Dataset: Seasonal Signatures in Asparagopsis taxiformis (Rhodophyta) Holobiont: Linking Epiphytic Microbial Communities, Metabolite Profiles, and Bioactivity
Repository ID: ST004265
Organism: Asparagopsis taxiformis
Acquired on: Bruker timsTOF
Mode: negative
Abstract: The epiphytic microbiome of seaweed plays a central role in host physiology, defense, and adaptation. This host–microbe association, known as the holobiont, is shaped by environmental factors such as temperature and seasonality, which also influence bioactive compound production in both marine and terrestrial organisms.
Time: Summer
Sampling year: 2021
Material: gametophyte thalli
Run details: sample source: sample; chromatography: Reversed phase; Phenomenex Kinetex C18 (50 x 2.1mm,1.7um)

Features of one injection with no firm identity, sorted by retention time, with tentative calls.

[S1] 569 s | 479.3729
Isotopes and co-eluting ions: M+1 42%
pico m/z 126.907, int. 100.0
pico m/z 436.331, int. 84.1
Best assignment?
Tentative composition C29H51O5-. This ion alone may not settle the call. Some main peaks are unassigned, so the spectrum may be mixed.

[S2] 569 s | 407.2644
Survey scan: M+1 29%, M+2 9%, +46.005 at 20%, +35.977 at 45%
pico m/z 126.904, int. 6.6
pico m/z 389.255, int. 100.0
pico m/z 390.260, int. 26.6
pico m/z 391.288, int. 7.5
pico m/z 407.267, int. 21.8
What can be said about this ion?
Tentative composition C24H39O3S-. A better scan would help confirm this.

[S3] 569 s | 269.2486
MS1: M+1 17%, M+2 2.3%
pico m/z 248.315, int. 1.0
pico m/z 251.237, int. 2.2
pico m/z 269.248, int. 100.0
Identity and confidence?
Ion formula C17H33O2-; adduct and structure open. A better scan would help confirm this.
Ranked candidates for C17H34O2 [M-H]-: Isopropyl myristate, CCCCCCCCCCCCCC(=O)OC(C)C: 26%; none of these: 74%
Peak assignments: 269.248: C17H33O2- precursor; 251.237: C17H31O- (H2O lost)

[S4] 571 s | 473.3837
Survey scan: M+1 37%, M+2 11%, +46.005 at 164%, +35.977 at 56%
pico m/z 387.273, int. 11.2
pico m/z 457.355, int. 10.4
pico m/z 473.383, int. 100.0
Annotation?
Tentative composition C27H53O6-. This ion alone may not settle the call.

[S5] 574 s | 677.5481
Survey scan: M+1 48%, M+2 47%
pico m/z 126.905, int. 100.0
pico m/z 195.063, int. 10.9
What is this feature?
Likely inorganic or metal-containing ion. A better scan would help confirm this.

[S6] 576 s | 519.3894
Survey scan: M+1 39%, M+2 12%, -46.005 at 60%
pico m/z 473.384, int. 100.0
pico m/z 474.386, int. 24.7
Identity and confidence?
Tentative composition C28H55O8-.
Peak assignments: 473.384: C27H53O6- (CH2O2 lost)

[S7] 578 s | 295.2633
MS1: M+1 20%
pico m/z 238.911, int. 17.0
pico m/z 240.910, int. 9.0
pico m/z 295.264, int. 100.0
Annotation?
Ion formula C19H35O2-; adduct and structure open. A better scan would help confirm this.

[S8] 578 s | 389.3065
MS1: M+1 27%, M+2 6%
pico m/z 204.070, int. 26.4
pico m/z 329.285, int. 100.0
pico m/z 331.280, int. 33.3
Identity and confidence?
Tentative composition C25H41O3-.
Peak assignments: 329.285: C23H37O- (C2H4O2 lost)
